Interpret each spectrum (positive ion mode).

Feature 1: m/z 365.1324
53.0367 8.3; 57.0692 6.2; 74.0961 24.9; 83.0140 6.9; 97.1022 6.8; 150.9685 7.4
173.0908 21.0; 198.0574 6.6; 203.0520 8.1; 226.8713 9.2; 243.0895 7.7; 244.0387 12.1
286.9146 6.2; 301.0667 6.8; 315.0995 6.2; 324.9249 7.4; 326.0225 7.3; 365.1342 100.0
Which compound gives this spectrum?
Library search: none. No formula scored well. Small ions: 74.0961 C4H12N+, 57.0692 C4H9+. Retention 3.6 min.

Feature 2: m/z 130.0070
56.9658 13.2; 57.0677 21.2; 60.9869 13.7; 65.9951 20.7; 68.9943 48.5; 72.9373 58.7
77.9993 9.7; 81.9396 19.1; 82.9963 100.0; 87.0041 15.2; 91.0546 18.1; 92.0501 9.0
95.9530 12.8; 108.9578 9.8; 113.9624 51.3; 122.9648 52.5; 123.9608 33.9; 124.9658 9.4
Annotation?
Likely iron adduct ion: FeC4H10O+. Retention 3.6 min.

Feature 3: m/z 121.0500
52.0170 2.8; 53.0390 1.2; 56.9642 7.8; 61.0085 1.1; 65.0392 2.5; 67.0291 11.4 C3H3N2+ (C2H2N2 lost)
77.0385 1.0; 78.0350 1.9; 79.0163 2.6; 80.0494 8.8; 81.0721 1.3; 82.0719 1.2
84.0788 2.1; 84.9600 4.8; 94.0404 31.2 C4H4N3+ (HCN lost); 95.0422 2.2; 121.0509 100.0 C5H5N4+ precursor
What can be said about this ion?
[M+H]+ of C5H4N4; best candidate, uncertain: Purine, c1ncc2nc[nH]c2n1. Retention 3.6 min.
Possible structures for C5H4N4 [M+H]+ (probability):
- Purine, c1ncc2nc[nH]c2n1 68%
- 2,4,7,8-tetrazabicyclo[4.2.1]nona-1(8),2,4,6(9)-tetraene, C1=NC=Nc2cc1[nH]n2 3%
- something else 29%

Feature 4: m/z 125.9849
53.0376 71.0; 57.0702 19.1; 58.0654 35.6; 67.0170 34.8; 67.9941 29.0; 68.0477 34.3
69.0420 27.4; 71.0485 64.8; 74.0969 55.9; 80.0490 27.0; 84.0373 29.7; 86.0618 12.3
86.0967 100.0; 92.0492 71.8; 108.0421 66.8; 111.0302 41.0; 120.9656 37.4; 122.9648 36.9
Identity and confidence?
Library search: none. No formula scored well. Retention 3.7 min.

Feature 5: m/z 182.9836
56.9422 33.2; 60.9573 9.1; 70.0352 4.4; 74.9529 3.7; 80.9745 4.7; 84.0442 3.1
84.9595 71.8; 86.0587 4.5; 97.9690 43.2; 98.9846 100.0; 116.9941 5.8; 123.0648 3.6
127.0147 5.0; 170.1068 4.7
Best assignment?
Likely inorganic or metal-containing ion. Retention 4.0 min.

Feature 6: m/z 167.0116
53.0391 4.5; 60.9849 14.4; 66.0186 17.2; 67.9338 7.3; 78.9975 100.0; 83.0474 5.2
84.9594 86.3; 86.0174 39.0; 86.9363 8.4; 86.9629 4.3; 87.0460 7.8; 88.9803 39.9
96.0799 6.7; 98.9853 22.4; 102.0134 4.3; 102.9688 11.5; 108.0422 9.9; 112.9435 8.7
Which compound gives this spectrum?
Likely inorganic or metal-containing ion. Retention 4.2 min.

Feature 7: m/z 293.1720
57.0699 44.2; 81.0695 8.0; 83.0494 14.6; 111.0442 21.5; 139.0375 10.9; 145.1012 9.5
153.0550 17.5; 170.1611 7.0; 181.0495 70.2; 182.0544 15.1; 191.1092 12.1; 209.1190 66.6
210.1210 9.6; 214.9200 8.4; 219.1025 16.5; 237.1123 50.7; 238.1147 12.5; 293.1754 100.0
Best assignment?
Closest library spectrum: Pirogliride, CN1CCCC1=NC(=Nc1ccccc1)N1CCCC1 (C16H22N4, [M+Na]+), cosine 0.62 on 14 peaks; too weak to name it. No formula scored well. Neutral losses: C4H8 to 237.1123. Small ions: 111.0442 C6H7O2+, 83.0494 C5H7O+, 81.0695 C6H9+, 57.0699 C4H9+. Retention 4.3 min.

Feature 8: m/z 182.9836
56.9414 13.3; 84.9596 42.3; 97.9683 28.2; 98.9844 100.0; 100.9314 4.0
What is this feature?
Likely inorganic or metal-containing ion. Retention 4.3 min.

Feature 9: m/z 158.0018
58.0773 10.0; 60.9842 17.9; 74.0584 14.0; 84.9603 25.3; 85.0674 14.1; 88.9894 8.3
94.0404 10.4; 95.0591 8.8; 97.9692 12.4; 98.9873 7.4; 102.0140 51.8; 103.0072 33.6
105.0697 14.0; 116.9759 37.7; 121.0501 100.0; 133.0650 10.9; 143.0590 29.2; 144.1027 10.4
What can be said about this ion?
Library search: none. No formula scored well. Retention 4.4 min.

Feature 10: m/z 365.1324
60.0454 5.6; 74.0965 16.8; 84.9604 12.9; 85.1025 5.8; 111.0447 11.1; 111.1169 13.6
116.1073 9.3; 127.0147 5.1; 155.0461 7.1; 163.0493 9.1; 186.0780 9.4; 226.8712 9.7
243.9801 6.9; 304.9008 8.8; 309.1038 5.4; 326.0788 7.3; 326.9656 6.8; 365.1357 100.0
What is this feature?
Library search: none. No formula scored well. Small ions: 116.1073 C6H14NO+, 111.1169 C8H15+, 111.0447 C6H7O2+, 74.0965 C4H12N+. Retention 4.4 min.

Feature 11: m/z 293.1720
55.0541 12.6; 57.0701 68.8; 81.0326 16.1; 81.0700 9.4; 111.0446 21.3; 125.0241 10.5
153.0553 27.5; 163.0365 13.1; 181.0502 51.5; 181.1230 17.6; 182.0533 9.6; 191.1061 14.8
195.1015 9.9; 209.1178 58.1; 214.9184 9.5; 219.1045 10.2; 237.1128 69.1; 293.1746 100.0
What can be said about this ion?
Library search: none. Tentative formulas, best first: C17H25O4+, score 0.72. Top candidate: [M+H]+ of C17H24O4. Assuming C17H25O4+: fragments: 237.1128 C13H17O4+, 209.1178 C12H17O3+, 195.1015 C11H15O3+, 191.1061 C12H15O2+, 181.1230 C11H17O2+, 181.0502 C9H9O4+, 153.0553 C8H9O3+, 125.0241 C6H5O3+, 111.0446 C6H7O2+, 81.0700 C6H9+, 81.0326 C5H5O+, 57.0701 C4H9+, 55.0541 C4H7+. Neutral losses: C4H8 to 237.1128. Retention 4.6 min.

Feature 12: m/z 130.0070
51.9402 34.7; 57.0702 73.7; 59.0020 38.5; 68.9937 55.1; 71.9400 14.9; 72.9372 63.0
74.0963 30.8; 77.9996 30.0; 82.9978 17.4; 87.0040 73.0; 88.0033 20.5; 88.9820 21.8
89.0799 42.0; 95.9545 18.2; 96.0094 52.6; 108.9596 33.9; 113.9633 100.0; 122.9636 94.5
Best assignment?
Likely iron adduct ion: FeC4H10O+. Retention 4.9 min.

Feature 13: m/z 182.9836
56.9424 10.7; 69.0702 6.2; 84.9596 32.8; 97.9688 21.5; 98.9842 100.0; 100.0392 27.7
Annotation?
Likely inorganic or metal-containing ion. Retention 4.9 min.

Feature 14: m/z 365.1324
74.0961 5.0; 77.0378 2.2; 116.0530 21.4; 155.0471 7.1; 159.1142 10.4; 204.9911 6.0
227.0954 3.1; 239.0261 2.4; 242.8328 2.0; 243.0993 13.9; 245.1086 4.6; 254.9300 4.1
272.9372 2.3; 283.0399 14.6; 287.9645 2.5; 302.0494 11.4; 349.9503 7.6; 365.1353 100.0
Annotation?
[M+H]+ of C18H24N2O2S2; best candidate, uncertain: (1-benzoyl-2-oxoazepan-3-yl) N,N-diethylcarbamodithioate, CCN(CC)C(=S)SC1CCCCN(C(=O)c2ccccc2)C1=O. Retention 5.0 min.

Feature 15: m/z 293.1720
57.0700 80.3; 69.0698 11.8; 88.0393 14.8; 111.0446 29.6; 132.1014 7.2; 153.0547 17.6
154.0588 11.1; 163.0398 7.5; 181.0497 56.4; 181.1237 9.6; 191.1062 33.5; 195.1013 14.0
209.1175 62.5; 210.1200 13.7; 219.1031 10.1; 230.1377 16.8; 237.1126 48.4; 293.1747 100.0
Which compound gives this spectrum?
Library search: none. No formula scored well. Neutral losses: C4H8 to 237.1126. Small ions: 111.0446 C6H7O2+, 88.0393 C3H6NO2+, 69.0698 C5H9+, 57.0700 C4H9+. Retention 5.0 min.

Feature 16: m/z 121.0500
52.0179 1.5; 56.9641 4.1; 67.0286 13.5 C3H3N2+ (C2H2N2 lost); 68.0506 1.2; 70.0122 1.4; 77.0137 1.6 C4HN2+ (CH4N2 lost)
77.0381 1.5; 79.0535 3.1; 83.0519 1.7; 84.9606 1.4; 94.0398 38.4 C4H4N3+ (HCN lost); 121.0516 100.0 C5H5N4+ precursor
Annotation?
[M+H]+ of C5H4N4; best candidate, uncertain: Purine, c1ncc2nc[nH]c2n1. Retention 5.1 min.
Possible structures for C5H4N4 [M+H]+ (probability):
- Purine, c1ncc2nc[nH]c2n1 69%
- 2,4,7,8-tetrazabicyclo[4.2.1]nona-1(8),2,4,6(9)-tetraene, C1=NC=Nc2cc1[nH]n2 3%
- something else 28%

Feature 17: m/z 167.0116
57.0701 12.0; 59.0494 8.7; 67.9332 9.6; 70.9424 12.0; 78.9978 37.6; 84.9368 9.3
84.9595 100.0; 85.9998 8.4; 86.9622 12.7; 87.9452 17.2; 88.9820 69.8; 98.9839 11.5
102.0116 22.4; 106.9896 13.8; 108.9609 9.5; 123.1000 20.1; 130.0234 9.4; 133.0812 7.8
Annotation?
Likely inorganic or metal-containing ion. This scan alone may not settle the call. Retention 5.1 min.

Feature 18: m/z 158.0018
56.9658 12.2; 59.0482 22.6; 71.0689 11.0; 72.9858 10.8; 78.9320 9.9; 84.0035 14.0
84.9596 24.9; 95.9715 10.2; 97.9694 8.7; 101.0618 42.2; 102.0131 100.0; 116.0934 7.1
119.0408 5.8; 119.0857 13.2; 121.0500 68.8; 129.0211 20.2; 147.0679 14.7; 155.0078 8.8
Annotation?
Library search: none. No formula scored well. Neutral losses: C2H2O3 to 84.0035. Retention 5.4 min.

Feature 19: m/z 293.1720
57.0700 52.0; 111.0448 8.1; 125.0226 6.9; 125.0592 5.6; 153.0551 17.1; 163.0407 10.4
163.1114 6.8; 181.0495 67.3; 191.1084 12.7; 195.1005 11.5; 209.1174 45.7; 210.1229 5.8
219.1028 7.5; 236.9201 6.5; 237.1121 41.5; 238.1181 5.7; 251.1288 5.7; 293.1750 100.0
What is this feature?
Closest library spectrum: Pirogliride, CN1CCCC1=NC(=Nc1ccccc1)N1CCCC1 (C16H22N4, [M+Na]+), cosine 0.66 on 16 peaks; too weak to name it. Tentative formulas, best first: C17H25O4+, score 0.77. Top candidate: [M+H]+ of C17H24O4. Assuming C17H25O4+: fragments: 251.1288 C14H19O4+, 237.1121 C13H17O4+, 219.1028 C13H15O3+, 209.1174 C12H17O3+, 181.0495 C9H9O4+, 163.1114 C11H15O+, 153.0551 C8H9O3+, 125.0592 C7H9O2+, 125.0226 C6H5O3+, 111.0448 C6H7O2+, 57.0700 C4H9+. Neutral losses: C4H8 to 237.1121. Retention 5.6 min.

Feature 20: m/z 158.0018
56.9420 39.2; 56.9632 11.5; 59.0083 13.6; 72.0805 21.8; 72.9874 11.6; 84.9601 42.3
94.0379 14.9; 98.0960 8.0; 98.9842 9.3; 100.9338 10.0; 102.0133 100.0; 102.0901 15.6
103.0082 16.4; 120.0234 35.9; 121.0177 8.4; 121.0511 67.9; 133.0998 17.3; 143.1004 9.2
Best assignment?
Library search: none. No formula scored well. Retention 5.8 min.

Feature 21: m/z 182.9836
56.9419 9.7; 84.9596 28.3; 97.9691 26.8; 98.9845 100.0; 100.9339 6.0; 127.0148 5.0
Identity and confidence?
Likely inorganic or metal-containing ion. Retention 5.8 min.

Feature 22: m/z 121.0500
52.0168 1.9; 54.9951 1.3; 56.9638 6.6; 67.0289 17.2 C3H3N2+ (C2H2N2 lost); 68.0309 1.8; 75.0094 1.2
77.0381 7.4; 84.9604 2.3; 91.0546 4.2; 93.0698 2.0; 94.0405 34.7 C4H4N3+ (HCN lost); 95.0422 2.5
103.0534 5.8; 107.0705 1.7; 121.0506 100.0 C5H5N4+ precursor
Identity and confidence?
[M+H]+ of C5H4N4; best candidate, uncertain: Purine, c1ncc2nc[nH]c2n1. This scan alone may not settle the call. Retention 6.0 min.
Possible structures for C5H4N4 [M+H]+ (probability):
- Purine, c1ncc2nc[nH]c2n1 66%
- 2,4,7,8-tetrazabicyclo[4.2.1]nona-1(8),2,4,6(9)-tetraene, C1=NC=Nc2cc1[nH]n2 3%
- something else 31%

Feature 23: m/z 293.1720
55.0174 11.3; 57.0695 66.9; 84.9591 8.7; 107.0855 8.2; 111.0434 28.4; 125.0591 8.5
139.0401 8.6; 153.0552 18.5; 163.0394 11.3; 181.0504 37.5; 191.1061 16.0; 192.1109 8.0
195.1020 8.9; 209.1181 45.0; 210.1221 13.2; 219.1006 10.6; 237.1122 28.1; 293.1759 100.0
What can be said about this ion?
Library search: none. Tentative formulas, best first: C17H25O4+, score 0.74. Top candidate: [M+H]+ of C17H24O4. Assuming C17H25O4+: peaks explained: 237.1122 C13H17O4+, 219.1006 C13H15O3+, 209.1181 C12H17O3+, 195.1020 C11H15O3+, 191.1061 C12H15O2+, 181.0504 C9H9O4+, 163.0394 C9H7O3+, 153.0552 C8H9O3+, 125.0591 C7H9O2+, 111.0434 C6H7O2+, 107.0855 C8H11+, 57.0695 C4H9+, 55.0174 C3H3O+. Neutral losses: C4H8 to 237.1122. Retention 6.1 min.

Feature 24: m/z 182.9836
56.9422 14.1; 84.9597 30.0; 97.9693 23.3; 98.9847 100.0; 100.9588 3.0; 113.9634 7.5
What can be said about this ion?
Likely inorganic or metal-containing ion. Retention 6.2 min.

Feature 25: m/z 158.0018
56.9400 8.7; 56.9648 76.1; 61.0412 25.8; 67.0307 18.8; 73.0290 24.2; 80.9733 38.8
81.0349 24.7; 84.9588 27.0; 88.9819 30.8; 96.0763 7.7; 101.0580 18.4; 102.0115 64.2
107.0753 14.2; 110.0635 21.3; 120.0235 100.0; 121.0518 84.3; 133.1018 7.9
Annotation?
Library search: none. No formula scored well. Retention 6.3 min.

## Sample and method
Sample origin: Streptomyces sp.
Preparation in this study: Extracts of broth and mycelium from cultures in medium A and GYM, some with XAD resin; Agilent 6550 Q-TOF LC-MS; data converted to mzXML.
Study design: An endophytic Streptomyces strain from Citrus was cultured in two media and analysed by LC-MS for molecular networking. Culture broth (Meio) and mycelium (Micelio) extracts, some with XAD resin, were compared.
Strain: CBMAI 2043
Material: culture broth
Extract: XAD resin adsorption
Medium: GYM
Project: Endophytic Streptomyces sp. CBMAI 2043
